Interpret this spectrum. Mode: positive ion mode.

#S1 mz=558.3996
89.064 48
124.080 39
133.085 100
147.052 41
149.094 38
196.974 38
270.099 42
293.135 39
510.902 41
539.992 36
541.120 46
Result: Ion formula probably C30H56NO8+. It comes off at 2.8 min.

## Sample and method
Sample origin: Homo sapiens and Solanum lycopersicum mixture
Acquired on: maXis
Material: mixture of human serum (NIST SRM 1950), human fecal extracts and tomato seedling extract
Serum percent: 50
Extract: 70/30 methanol/water, SPE Oasis HLB
Dataset: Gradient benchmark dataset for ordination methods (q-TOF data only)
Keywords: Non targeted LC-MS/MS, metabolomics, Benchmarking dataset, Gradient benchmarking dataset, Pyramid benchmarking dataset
